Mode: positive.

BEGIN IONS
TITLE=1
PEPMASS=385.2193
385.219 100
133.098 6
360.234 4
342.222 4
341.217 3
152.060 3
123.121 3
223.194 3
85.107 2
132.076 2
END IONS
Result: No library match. No formula scored well. RT 236 s.

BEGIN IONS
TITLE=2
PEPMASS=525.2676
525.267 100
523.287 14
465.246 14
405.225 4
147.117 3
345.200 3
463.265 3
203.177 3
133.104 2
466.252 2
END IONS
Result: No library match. No formula scored well. Mass differences fit C2H4O2 to 465.246. RT 237 s.

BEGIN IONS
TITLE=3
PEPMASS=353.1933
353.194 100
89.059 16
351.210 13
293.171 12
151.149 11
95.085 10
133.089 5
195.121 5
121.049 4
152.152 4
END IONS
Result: Best ion formula, uncertain: C17H30NaO6+. RT 244 s.

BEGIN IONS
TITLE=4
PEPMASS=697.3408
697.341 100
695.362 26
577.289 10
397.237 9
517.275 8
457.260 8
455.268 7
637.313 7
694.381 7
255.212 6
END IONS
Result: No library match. No formula scored well. Mass differences fit C6H12O6 to 517.275. RT 245 s.

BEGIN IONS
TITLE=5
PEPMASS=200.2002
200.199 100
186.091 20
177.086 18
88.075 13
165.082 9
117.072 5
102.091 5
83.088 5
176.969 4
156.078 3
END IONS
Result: Likely formula C12H25NO ([M+H]+, ion C12H26NO+). RT 249 s.

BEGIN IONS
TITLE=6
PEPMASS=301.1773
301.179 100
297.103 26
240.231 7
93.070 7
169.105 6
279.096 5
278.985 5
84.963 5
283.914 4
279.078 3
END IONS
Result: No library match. No formula scored well. RT 250 s.

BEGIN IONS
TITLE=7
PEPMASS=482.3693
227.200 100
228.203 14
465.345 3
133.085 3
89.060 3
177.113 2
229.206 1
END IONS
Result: [M+NH4]+ of C24H48O8; probably CCCCCCCCCCCC(=O)OCCOCCOCCOCCOCCOCCO or a near isomer. Likely class: Fatty Acyls. RT 268 s.
Structure candidates for C24H48O8 [M+NH4]+, most likely first: 0.77 CCCCCCCCCCCC(=O)OCCOCCOCCOCCOCCOCCO; 0.23 something else
Annotated peaks: m/z 227.200 C14H27O2+

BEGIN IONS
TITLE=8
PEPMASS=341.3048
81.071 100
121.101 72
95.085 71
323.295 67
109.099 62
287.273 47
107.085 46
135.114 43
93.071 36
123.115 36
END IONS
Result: Likely formula C21H40O3 ([M+H]+, ion C21H41O3+). RT 308 s.
Structure candidates for C21H40O3 [M+H]+, most likely first: 0.27 henicosa-12,15-diene-1,2,4-triol, CCCCCC=CCC=CCCCCCCCC(O)CC(O)CO; 0.05 henicosa-12,15-diene-1,2,3-triol, CCCCCC=CCC=CCCCCCCCCC(O)C(O)CO; 0.68 something else
Annotated peaks: m/z 323.295 C21H39O2+ (H2O lost); m/z 287.273 C21H35+ (3 H2O lost); m/z 121.101 C9H13+; m/z 107.085 C8H11+; m/z 95.085 C7H11+; m/z 93.071 C7H9+

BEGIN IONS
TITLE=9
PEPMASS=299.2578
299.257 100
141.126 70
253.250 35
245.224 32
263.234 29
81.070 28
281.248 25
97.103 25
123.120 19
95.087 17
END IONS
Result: The ion is C18H35O3+. This scan alone may not settle the call. RT 310 s.

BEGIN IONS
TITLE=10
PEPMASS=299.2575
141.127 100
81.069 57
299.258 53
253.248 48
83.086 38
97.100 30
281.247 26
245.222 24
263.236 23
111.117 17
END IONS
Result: The ion is C18H35O3+. This scan alone may not settle the call. RT 311 s.
Annotated peaks: m/z 299.258 C18H35O3+ precursor; m/z 281.247 C18H33O2+ (H2O lost); m/z 263.236 C18H31O+ (2 H2O lost); m/z 141.127 C9H17O+; m/z 111.117 C8H15+; m/z 81.069 C6H9+

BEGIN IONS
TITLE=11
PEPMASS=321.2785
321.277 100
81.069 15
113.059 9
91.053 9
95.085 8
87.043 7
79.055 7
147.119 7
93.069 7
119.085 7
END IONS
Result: The ion is C21H37O2+. RT 317 s.

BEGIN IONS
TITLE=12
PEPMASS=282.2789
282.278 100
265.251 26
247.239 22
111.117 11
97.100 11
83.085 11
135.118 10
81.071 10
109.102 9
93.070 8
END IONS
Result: The ion is C18H36NO+. This scan alone may not settle the call. RT 355 s.

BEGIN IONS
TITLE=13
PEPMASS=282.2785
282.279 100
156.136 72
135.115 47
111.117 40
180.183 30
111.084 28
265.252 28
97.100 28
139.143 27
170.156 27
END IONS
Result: The ion is C18H36NO+. Some main peaks are unassigned, so the spectrum may be mixed. RT 358 s.

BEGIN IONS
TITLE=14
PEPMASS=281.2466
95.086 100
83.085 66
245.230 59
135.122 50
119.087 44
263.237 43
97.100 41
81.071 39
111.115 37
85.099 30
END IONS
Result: The ion is C18H33O2+. This scan alone may not settle the call. RT 366 s.

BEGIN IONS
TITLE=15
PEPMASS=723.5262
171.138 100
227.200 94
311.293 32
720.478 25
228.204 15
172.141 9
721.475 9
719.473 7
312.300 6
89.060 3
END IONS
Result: [M+H]+ of C38H74O12; a weak lead is CCCCCCCCCCCC(=O)OCCOCCOCCOCCOCCOCCOCCOCCOCCOC(=O)CCCCCCC or something close to it. RT 375 s.
Structure candidates for C38H74O12 [M+H]+, most likely first: 0.67 CCCCCCCCCCCC(=O)OCCOCCOCCOCCOCCOCCOCCOCCOCCOC(=O)CCCCCCC; 0.33 something else
Annotated peaks: m/z 311.293 C20H39O2+; m/z 227.200 C14H27O2+; m/z 171.138 C10H19O2+

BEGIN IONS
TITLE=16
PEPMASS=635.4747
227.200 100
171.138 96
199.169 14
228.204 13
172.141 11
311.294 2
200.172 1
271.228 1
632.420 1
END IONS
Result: [M+H]+ of C34H66O10; a weak lead is CCCCCCCCCCCC(=O)OCCOCCOCCOCCOCCOCCOCCOC(=O)CCCCCCC or something close to it. RT 388 s.
Structure candidates for C34H66O10 [M+H]+, most likely first: 0.69 CCCCCCCCCCCC(=O)OCCOCCOCCOCCOCCOCCOCCOC(=O)CCCCCCC; 0.31 something else
Annotated peaks: m/z 227.200 C14H27O2+; m/z 199.169 C12H23O2+; m/z 171.138 C10H19O2+

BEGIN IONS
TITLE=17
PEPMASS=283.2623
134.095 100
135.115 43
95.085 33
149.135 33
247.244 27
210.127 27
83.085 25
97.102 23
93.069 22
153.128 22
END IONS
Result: The ion is C18H35O2+. RT 400 s.

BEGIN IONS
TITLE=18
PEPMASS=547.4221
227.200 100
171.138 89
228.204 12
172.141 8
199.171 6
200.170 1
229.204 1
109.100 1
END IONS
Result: [M+H]+ of C30H58O8; a weak lead is CCCCCCCCCCCC(=O)OCCOCCOCCOCCOCCOC(=O)CCCCCCC or something close to it. Likely class: Glycerolipids. RT 407 s.
Structure candidates for C30H58O8 [M+H]+, most likely first: 0.70 CCCCCCCCCCCC(=O)OCCOCCOCCOCCOCCOC(=O)CCCCCCC; 0.08 CCCCCCCCCCCC(=O)OCCOCCOCCOCCOCCOC(=O)C(CC)CCCC; 0.22 something else
Annotated peaks: m/z 227.200 C14H27O2+; m/z 171.138 C10H19O2+

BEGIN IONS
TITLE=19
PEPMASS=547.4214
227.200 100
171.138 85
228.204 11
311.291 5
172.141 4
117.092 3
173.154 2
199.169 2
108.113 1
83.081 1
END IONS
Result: [M+H]+ of C30H58O8; a weak lead is CCCCCCCCCCCC(=O)OCCOCCOCCOCCOCCOC(=O)CCCCCCC or something close to it. Likely class: Glycerolipids. RT 409 s.
Structure candidates for C30H58O8 [M+H]+, most likely first: 0.70 CCCCCCCCCCCC(=O)OCCOCCOCCOCCOCCOC(=O)CCCCCCC; 0.08 CCCCCCCCCCCC(=O)OCCOCCOCCOCCOCCOC(=O)C(CC)CCCC; 0.22 something else
Annotated peaks: m/z 227.200 C14H27O2+; m/z 171.138 C10H19O2+

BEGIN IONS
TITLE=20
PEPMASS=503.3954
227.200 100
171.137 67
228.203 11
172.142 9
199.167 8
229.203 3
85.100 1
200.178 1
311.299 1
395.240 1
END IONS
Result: [M+H]+ of C28H54O7; a weak lead is CCCCCCCCCCCC(=O)OCCOCCOCCOCCOC(=O)CCCCCCC or something close to it. RT 418 s.
Structure candidates for C28H54O7 [M+H]+, most likely first: 0.67 CCCCCCCCCCCC(=O)OCCOCCOCCOCCOC(=O)CCCCCCC; 0.33 something else
Annotated peaks: m/z 227.200 C14H27O2+; m/z 171.137 C10H19O2+

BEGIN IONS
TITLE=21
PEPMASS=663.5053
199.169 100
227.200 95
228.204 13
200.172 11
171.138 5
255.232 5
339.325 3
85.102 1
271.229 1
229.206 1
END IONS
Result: Best ion formula, uncertain: C36H71O10+. Another ion of the same compound would help confirm this. RT 421 s.
Annotated peaks: m/z 255.232 C16H31O2+; m/z 227.200 C14H27O2+; m/z 199.169 C12H23O2+; m/z 171.138 C10H19O2+

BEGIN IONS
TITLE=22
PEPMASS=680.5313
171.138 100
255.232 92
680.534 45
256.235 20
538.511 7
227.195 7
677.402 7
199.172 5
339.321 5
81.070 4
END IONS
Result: Likely formula C36H70O10 ([M+NH4]+, ion C36H74NO10+). Likely class: Fatty Acyls. This scan alone may not settle the call. RT 425 s.
Structure candidates for C36H70O10 [M+NH4]+, most likely first: 0.40 CCCCCCCCCCCC(=O)OCCOCCOCCOCCOCCOCCOCCOC(=O)CCCCCCCCC; 0.05 CCCCCCCCCCCCCC(=O)OCCOCCOCCOCCOCCOCCOCCOC(=O)CCCCCCC (in silico); 0.55 something else
Annotated peaks: m/z 680.534 C36H74NO10+ precursor; m/z 255.232 C16H31O2+; m/z 171.138 C10H19O2+

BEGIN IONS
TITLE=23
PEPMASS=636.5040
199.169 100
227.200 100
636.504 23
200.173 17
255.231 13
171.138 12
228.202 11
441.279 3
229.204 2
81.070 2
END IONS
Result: [M+NH4]+ of C34H66O9; probably CCCCCCCCCCCC(=O)OCCOCCOCCOCCOCCOCCOC(=O)CCCCCCCCC or a near isomer. RT 430 s.
Structure candidates for C34H66O9 [M+NH4]+, most likely first: 0.73 CCCCCCCCCCCC(=O)OCCOCCOCCOCCOCCOCCOC(=O)CCCCCCCCC; 0.27 something else
Annotated peaks: m/z 636.504 C34H70NO9+ precursor; m/z 255.231 C16H31O2+; m/z 227.200 C14H27O2+; m/z 199.169 C12H23O2+; m/z 171.138 C10H19O2+

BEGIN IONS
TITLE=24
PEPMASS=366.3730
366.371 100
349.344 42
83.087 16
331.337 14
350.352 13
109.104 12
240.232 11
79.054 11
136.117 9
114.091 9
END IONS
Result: Probably FA 24:1 amide, C24H47NO, as [M+H]+. RT 484 s.
Annotated peaks: m/z 366.371 C24H48NO+ precursor; m/z 349.344 C24H45O+ (NH3 lost); m/z 331.337 C24H43+ (H2O + NH3 lost); m/z 240.232 C15H30NO+; m/z 114.091 C6H12NO+; m/z 79.054 C6H7+

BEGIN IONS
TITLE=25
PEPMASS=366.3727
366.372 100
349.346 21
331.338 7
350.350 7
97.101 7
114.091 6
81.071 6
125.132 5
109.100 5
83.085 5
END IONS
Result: Tentatively the lipid FA 24:1 amide (C24H47NO, [M+H]+). RT 485 s.
Annotated peaks: m/z 366.372 C24H48NO+ precursor; m/z 349.346 C24H45O+ (NH3 lost); m/z 125.132 C9H17+; m/z 114.091 C6H12NO+; m/z 97.101 C7H13+; m/z 83.085 C6H11+; m/z 81.071 C6H9+

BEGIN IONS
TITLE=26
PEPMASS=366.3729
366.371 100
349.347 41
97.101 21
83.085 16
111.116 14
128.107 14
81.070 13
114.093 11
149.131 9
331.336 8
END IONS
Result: Likely formula C24H47NO ([M+H]+, ion C24H48NO+). RT 486 s.
Annotated peaks: m/z 366.371 C24H48NO+ precursor; m/z 349.347 C24H45O+ (NH3 lost); m/z 331.336 C24H43+ (H2O + NH3 lost); m/z 149.131 C11H17+; m/z 128.107 C7H14NO+; m/z 111.116 C8H15+; m/z 97.101 C7H13+; m/z 83.085 C6H11+; m/z 81.070 C6H9+

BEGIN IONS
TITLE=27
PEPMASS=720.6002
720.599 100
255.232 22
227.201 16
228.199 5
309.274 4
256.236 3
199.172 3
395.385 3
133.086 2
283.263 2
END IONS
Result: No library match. No formula scored well. RT 492 s.

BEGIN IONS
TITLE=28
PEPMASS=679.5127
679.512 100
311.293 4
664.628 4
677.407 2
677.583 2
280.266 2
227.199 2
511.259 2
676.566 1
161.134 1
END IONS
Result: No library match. No formula scored well. RT 506 s.

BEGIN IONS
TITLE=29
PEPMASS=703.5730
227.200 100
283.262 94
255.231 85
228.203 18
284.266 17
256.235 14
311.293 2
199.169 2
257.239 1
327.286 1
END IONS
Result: [M+H]+ of C40H78O9; probably CCCCCCCCCCCCCCCC(=O)OCCOCCOCCOCCOCCOCCOC(=O)CCCCCCCCCCC or a near isomer. RT 520 s.
Annotated peaks: m/z 283.262 C18H35O2+; m/z 255.231 C16H31O2+; m/z 227.200 C14H27O2+

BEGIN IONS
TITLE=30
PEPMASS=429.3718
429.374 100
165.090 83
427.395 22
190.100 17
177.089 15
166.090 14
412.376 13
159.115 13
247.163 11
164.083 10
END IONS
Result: The ion is C29H49O2+. RT 547 s.

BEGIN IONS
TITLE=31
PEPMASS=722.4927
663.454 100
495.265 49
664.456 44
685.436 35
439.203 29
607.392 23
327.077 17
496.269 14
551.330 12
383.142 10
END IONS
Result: Best ion formula, uncertain: C44H69NO5P+. RT 556 s.
Annotated peaks: m/z 663.454 C42H64O4P+ (C2H5NO lost); m/z 551.330 C34H48O4P+; m/z 495.265 C30H40O4P+; m/z 439.203 C26H32O4P+; m/z 327.077 C18H16O4P+

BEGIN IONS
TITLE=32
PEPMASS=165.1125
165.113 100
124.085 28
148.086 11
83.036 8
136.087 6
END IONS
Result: Best ion formula, uncertain: C8H13N4+. This scan alone may not settle the call. RT 603 s.

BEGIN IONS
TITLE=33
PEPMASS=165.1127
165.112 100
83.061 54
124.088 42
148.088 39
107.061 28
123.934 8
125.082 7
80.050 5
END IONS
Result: The ion at 83.061 would be the monomer if this is a proton-bound dimer. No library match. No formula scored well. RT 606 s.

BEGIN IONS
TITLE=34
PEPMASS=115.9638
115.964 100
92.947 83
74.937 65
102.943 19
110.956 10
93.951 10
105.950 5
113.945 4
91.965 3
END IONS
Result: Reads as inorganic or metal-containing ion. RT 610 s.

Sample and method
Source: Homo sapiens
MS platform: maXis
Sample metadata: method: maXis QTOF LC-MS
Study: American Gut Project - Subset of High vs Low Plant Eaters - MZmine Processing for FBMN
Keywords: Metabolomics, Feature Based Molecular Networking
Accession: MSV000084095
